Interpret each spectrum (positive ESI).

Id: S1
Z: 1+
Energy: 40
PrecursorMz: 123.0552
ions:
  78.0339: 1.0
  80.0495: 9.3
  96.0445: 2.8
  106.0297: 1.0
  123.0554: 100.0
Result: Likely Nicotinamide, NC(=O)c1cccnc1 or a close isomer (C6H6N2O, [M+H]+). Estimated probability 0.73. It comes off at 259 s.
Annotated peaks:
78.0339: C5H4N+
80.0495: C5H6N+
96.0445: C5H6NO+
106.0297: C6H4NO+
123.0554: C6H7N2O+ (precursor)
Chance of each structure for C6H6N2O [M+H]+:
Nicotinamide, NC(=O)c1cccnc1, p=0.45
none of these, p=0.55

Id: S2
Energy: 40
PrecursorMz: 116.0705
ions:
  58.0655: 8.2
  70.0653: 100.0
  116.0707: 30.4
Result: Likely Proline, O=C(O)C1CCCN1 or a close isomer (C5H9NO2, [M+H]+). Likely class: Carboxylic acids and derivatives. Estimated probability 0.84. It comes off at 259 s.
Annotated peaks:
58.0655: C3H8N+
70.0653: C4H8N+
116.0707: C5H10NO2+ (precursor)
Chance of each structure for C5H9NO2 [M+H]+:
Proline, O=C(O)C1CCCN1, p=0.49
none of these, p=0.51

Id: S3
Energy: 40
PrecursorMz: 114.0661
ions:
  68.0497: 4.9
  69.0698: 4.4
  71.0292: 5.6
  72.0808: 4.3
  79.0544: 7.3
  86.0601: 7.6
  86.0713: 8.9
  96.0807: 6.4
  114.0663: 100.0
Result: Ion formula C4H8N3O+; adduct and structure open. It comes off at 259 s.

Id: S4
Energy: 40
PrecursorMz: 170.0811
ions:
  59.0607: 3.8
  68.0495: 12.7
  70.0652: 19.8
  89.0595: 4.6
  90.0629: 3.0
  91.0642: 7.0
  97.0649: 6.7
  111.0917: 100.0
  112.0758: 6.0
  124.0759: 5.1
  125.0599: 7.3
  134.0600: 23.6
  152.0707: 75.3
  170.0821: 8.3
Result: Ion formula C8H12NO3+; adduct and structure open. Estimated probability 1.00. The spectrum may be mixed. It comes off at 261 s.
Annotated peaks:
68.0495: C4H6N+
70.0652: C4H8N+
89.0595: C4H9O2+
97.0649: C6H9O+
112.0758: C6H10NO+
124.0759: C7H10NO+
125.0599: C7H9O2+
134.0600: C8H8NO+
152.0707: C8H10NO2+
170.0821: C8H12NO3+ (precursor)

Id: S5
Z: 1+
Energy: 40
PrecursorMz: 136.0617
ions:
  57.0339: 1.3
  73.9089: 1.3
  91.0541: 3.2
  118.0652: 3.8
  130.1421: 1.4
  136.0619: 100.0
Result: Tentative composition C5H6N5+. It comes off at 262 s.

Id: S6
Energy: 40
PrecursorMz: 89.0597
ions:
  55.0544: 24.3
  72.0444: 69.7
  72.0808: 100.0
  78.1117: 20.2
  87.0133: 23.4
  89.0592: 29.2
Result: Tentative composition C4H9O2+. Some main peaks are unassigned, so the spectrum may be mixed. It comes off at 264 s.

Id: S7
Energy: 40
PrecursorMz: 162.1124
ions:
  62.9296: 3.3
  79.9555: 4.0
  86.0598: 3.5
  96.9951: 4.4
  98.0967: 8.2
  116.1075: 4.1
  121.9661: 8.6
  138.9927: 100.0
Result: Ion formula C7H16NO3+; adduct and structure open. Some main peaks are unassigned, so the spectrum may be mixed. The spectrum may be mixed. It comes off at 266 s.

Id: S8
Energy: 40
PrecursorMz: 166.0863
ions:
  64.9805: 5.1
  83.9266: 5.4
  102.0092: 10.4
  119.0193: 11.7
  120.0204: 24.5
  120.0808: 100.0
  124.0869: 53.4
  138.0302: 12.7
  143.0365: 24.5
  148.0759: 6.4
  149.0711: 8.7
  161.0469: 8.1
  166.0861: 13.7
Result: [M+H]+ of C9H11NO2, probably Phenylalanine, NC(Cc1ccccc1)C(=O)O. A better scan would help confirm this. Estimated probability 0.76. The spectrum may be mixed. It comes off at 267 s.
Annotated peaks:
120.0204: C7H4O2+•
120.0808: C8H10N+ phenylalanine immonium
148.0759: C9H10NO+
166.0861: C9H12NO2+ (precursor)
Chance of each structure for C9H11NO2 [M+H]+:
Phenylalanine, NC(Cc1ccccc1)C(=O)O, p=0.76
phenyl-Alanine, CC(Nc1ccccc1)C(=O)O, p=0.03
none of these, p=0.21

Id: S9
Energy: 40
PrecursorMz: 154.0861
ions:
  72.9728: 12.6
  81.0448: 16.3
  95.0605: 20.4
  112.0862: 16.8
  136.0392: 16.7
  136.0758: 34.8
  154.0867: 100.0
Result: Ion C8H12NO2+, likely [M+H]+ of C8H11NO2; structure open. It comes off at 268 s.

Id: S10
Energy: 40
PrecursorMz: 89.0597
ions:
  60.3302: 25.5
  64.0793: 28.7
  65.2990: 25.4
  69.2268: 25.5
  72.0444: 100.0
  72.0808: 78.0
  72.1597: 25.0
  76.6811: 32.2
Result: Tentative composition C4H9O2+. A better scan would help confirm this. Some main peaks are unassigned, so the spectrum may be mixed. It comes off at 276 s.

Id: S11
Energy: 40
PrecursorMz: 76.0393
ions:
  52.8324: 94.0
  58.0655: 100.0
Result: Ion formula C2H6NO2+; adduct and structure open. A better scan would help confirm this. Some main peaks are unassigned, so the spectrum may be mixed. It comes off at 276 s.

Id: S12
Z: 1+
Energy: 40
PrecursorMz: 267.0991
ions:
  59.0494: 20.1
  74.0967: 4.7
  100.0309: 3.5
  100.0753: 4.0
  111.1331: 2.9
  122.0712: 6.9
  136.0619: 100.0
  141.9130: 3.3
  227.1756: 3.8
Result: Low-mass fragments fit 122.0712 C6H8N3+, 59.0494 C3H7O+. The spectrum may be mixed. It comes off at 278 s.

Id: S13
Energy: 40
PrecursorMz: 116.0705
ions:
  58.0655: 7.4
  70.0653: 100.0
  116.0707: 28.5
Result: Likely Proline, O=C(O)C1CCCN1 or a close isomer (C5H9NO2, [M+H]+). Likely class: Carboxylic acids and derivatives. Estimated probability 0.84. It comes off at 283 s.
Annotated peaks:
58.0655: C3H8N+
70.0653: C4H8N+
116.0707: C5H10NO2+ (precursor)
Chance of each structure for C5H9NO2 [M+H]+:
Proline, O=C(O)C1CCCN1, p=0.49
none of these, p=0.51

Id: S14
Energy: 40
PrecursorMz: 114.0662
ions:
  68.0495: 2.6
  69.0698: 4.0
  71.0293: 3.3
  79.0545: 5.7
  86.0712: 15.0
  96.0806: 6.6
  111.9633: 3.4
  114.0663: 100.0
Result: Likely Creatinine, CN1CC(=O)NC1=N or a close isomer (C4H7N3O, [M+H]+). It comes off at 283 s.

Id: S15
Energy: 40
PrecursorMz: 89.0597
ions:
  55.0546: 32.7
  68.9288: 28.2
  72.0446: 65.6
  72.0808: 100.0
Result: Tentative composition C4H9O2+. A better scan would help confirm this. Some main peaks are unassigned, so the spectrum may be mixed. It comes off at 288 s.

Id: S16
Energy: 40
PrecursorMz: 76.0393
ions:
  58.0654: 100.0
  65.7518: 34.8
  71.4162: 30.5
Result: Ion formula C2H6NO2+; adduct and structure open. A better scan would help confirm this. Some main peaks are unassigned, so the spectrum may be mixed. It comes off at 288 s.

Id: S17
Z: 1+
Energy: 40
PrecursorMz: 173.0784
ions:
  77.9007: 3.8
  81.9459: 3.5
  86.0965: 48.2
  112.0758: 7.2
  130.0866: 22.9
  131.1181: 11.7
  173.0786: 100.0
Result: No annotation. It comes off at 293 s.

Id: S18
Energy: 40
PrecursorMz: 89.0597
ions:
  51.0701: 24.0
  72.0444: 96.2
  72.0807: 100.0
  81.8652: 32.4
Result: Tentative composition C4H9O2+. A better scan would help confirm this. Some main peaks are unassigned, so the spectrum may be mixed. It comes off at 300 s.

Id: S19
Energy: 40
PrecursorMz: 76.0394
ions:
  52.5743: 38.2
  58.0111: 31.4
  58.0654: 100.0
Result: Tentative composition C2H6NO2+. A better scan would help confirm this. Some main peaks are unassigned, so the spectrum may be mixed. It comes off at 300 s.

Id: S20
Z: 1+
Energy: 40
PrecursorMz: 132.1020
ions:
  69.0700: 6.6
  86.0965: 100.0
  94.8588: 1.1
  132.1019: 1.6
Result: Ion C6H14NO2+, likely [M+H]+ of C6H13NO2; structure open. Likely class: Carboxylic acids and derivatives. Estimated probability 0.75. It comes off at 303 s.
Annotated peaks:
69.0700: C5H9+
86.0965: C5H12N+
132.1019: C6H14NO2+ (precursor)
Chance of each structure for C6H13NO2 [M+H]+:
Leucine, CC(C)CC(N)C(=O)O, p=0.36
Isoleucine, CCC(C)C(N)C(=O)O, p=0.08
Norleucine, CCCCC(N)C(=O)O, p=0.04
none of these, p=0.52

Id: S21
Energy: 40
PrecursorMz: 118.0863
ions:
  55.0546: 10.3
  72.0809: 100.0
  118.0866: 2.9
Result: Ion formula C5H12NO2+; adduct and structure open. Likely class: Carboxylic acids and derivatives. Estimated probability 1.00. It comes off at 305 s.
Annotated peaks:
55.0546: C4H7+
72.0809: C4H10N+
118.0866: C5H12NO2+ (precursor)

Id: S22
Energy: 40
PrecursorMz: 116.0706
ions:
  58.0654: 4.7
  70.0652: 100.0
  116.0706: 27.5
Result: Likely Proline, O=C(O)C1CCCN1 or a close isomer (C5H9NO2, [M+H]+). Likely class: Carboxylic acids and derivatives. Estimated probability 0.84. It comes off at 307 s.
Annotated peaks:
58.0654: C3H8N+
70.0652: C4H8N+
116.0706: C5H10NO2+ (precursor)
Chance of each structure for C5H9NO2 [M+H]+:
Proline, O=C(O)C1CCCN1, p=0.49
none of these, p=0.51

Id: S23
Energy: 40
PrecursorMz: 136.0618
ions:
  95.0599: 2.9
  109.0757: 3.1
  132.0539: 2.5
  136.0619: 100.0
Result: Tentative composition C5H6N5+. It comes off at 310 s.

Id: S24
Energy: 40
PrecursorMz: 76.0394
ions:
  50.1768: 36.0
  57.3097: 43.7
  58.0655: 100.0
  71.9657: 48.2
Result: Tentative composition C2H6NO2+. A better scan would help confirm this. Some main peaks are unassigned, so the spectrum may be mixed. It comes off at 312 s.

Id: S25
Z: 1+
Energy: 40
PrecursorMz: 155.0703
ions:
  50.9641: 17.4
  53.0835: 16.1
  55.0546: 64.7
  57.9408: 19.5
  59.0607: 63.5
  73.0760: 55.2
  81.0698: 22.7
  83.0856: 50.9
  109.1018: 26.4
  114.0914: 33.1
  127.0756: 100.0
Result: Tentative composition C8H11O3+. A better scan would help confirm this. Estimated probability 0.80. The spectrum may be mixed. It comes off at 312 s.
Annotated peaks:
55.0546: C4H7+
81.0698: C6H9+
83.0856: C6H11+
127.0756: C7H11O2+

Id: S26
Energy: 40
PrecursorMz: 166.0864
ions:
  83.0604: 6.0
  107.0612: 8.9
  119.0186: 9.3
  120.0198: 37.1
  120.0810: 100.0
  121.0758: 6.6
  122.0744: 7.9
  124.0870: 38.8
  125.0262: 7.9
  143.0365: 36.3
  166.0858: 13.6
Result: Ion formula C9H12NO2+; adduct and structure open. A better scan would help confirm this. The spectrum may be mixed. It comes off at 315 s.

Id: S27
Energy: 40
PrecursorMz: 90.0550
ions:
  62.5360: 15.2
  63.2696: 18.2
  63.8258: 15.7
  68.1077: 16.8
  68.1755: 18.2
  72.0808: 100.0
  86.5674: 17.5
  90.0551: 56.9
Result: Ion formula C3H8NO2+; adduct and structure open. A better scan would help confirm this. Some main peaks are unassigned, so the spectrum may be mixed. It comes off at 317 s.

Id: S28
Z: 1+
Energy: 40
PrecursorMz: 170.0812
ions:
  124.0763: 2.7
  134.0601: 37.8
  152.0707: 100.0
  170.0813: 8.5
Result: Likely pyridoxine, Cc1ncc(CO)c(CO)c1O or a close isomer (C8H11NO3, [M+H]+). Estimated probability 0.85. It comes off at 320 s.
Annotated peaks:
134.0601: C8H8NO+
152.0707: C8H10NO2+
170.0813: C8H12NO3+ (precursor)
Chance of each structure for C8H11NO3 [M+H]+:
pyridoxine, Cc1ncc(CO)c(CO)c1O, p=0.45
none of these, p=0.55

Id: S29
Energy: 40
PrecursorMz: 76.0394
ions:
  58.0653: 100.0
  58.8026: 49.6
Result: Ion formula C2H6NO2+; adduct and structure open. A better scan would help confirm this. Some main peaks are unassigned, so the spectrum may be mixed. It comes off at 324 s.

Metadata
Organism: Mus musculus
Mass spectrometer: Thermo Q Exactive Plus Orbitrap
Genotype: wild type
Treatment: untreated
Material: bone marrow-derived macrophages
This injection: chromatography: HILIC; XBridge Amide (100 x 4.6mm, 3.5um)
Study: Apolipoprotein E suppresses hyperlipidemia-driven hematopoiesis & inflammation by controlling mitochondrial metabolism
